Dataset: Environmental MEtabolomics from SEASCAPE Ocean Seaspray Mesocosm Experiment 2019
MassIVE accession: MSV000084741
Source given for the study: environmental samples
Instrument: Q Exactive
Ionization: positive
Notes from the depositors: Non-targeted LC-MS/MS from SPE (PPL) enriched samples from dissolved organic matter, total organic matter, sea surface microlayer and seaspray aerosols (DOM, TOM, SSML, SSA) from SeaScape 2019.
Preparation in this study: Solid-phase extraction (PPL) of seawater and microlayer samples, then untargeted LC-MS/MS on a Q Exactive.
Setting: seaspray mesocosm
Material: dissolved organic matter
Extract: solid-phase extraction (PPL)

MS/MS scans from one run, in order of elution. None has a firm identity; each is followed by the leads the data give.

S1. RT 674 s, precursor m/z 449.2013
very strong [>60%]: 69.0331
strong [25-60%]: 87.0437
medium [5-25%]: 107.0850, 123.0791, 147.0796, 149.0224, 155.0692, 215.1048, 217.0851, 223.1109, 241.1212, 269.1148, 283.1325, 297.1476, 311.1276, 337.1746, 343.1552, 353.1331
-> [M+H]+ of C20H32O11; best candidate, uncertain: CC(O)CC(=O)OC(C)CC(=O)OC(C)CC(=O)OC(C)CC(=O)OC(C)CC(=O)O. This scan alone may not settle the call. Estimated probability 0.67.
Possible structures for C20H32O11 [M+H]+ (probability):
  CC(O)CC(=O)OC(C)CC(=O)OC(C)CC(=O)OC(C)CC(=O)OC(C)CC(=O)O (0.67)
  something else (0.33)
Peaks:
  m/z 297.1476 C19H21O3+
  m/z 283.1325 C18H19O3+
  m/z 241.1212 C16H17O2+
  m/z 223.1109 C16H15O+
  m/z 217.0851 C13H13O3+
  m/z 155.0692 C8H11O3+
  m/z 149.0224 C8H5O3+
  m/z 147.0796 C10H11O+
  m/z 123.0791 C8H11O+
  m/z 107.0850 C8H11+
  m/z 87.0437 C4H7O2+
  m/z 69.0331 C4H5O+

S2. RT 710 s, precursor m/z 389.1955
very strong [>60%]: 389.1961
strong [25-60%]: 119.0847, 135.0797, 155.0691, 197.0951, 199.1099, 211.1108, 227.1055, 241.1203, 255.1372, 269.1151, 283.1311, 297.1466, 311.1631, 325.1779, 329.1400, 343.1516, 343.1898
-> [M+H]+ of C22H28O6, probably Quassin, COC1=CC(C)C2CC3OC(=O)CC4C(C)=C(OC)C(=O)C(C2(C)C1=O)C34C. Estimated probability 0.78.
Possible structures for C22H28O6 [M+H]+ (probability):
  Quassin, COC1=CC(C)C2CC3OC(=O)CC4C(C)=C(OC)C(=O)C(C2(C)C1=O)C34C (0.78)
  COC1=CC(C)C2CC3OC(=O)C=C4C(C)C5OCOC5C(C43C)C2(C)C1=O (0.08)
  something else (0.14)
Peaks:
  m/z 389.1961 precursor
  m/z 343.1898 C21H27O4+ loss of CH2O2
  m/z 325.1779 C21H25O3+ loss of CH2O2 + H2O
  m/z 311.1631 C20H23O3+ loss of C2H6O3
  m/z 255.1372 C17H19O2+
  m/z 227.1055 C15H15O2+
  m/z 211.1108 C15H15O+
  m/z 197.0951 C14H13O+
  m/z 155.0691 C8H11O3+
  m/z 135.0797 C9H11O+
  m/z 119.0847 C9H11+

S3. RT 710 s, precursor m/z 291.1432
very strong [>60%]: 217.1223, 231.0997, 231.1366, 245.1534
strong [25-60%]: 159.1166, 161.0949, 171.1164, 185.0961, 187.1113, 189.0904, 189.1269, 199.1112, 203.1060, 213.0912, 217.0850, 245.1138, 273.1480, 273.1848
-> Unassigned.

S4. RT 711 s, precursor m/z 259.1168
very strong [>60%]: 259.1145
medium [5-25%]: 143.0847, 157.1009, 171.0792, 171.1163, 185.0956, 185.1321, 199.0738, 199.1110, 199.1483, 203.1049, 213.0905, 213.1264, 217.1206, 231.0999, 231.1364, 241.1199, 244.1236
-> Low-mass fragments fit 157.1009 C12H13+.

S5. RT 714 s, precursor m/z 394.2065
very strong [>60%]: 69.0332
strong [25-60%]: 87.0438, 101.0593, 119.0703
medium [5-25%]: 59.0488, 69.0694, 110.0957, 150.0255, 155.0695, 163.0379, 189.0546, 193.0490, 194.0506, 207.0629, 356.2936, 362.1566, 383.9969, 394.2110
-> Ion formula probably C17H32NO9+. This ion alone may not settle the call. Estimated probability 0.76.
Peaks:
  m/z 362.1566 C16H26O9+•
  m/z 193.0490 C10H9O4+
  m/z 189.0546 C11H9O3+
  m/z 163.0379 C9H7O3+
  m/z 155.0695 C8H11O3+
  m/z 119.0703 C5H11O3+
  m/z 101.0593 C5H9O2+
  m/z 87.0438 C4H7O2+
  m/z 69.0694 C5H9+
  m/z 69.0332 C4H5O+
  m/z 59.0488 C3H7O+

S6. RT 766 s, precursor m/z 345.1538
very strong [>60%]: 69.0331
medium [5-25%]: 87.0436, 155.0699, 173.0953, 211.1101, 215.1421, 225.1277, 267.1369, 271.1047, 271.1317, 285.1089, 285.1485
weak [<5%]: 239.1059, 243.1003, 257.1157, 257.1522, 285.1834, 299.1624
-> [M+H]+ of C16H24O8; best candidate, uncertain: CC1CC(=O)OC(C)CC(=O)OC(C)CC(=O)OC(C)CC(=O)O1. This ion alone may not settle the call. Estimated probability 0.64.
Peaks:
  m/z 243.1003 C15H15O3+
  m/z 215.1421 C15H19O+
  m/z 173.0953 C12H13O+
  m/z 155.0699 C8H11O3+
  m/z 87.0436 C4H7O2+
  m/z 69.0331 C4H5O+

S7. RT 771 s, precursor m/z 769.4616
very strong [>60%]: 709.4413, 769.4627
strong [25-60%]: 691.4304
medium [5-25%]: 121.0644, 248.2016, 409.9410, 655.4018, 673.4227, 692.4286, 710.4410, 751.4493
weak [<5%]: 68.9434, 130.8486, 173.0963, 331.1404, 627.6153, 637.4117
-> Neutral losses: C2H4O2 to 709.4413. Low-mass fragments fit 121.0644 C8H9O+.

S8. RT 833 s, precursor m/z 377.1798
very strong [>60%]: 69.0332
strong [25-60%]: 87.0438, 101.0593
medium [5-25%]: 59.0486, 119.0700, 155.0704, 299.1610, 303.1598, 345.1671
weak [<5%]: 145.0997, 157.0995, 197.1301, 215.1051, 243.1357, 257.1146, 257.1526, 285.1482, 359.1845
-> Likely formula C17H28O9 ([M+H]+, ion C17H29O9+). Estimated probability 0.79.
Possible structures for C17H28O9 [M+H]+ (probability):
  COC(=O)CC(C)OC(=O)CC(C)OC(=O)CC(C)OC(=O)CC(C)O (in silico) (0.13)
  something else (0.87)
Peaks:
  m/z 155.0704 C8H11O3+
  m/z 119.0700 C5H11O3+
  m/z 101.0593 C5H9O2+
  m/z 87.0438 C4H7O2+
  m/z 69.0332 C4H5O+
  m/z 59.0486 C3H7O+
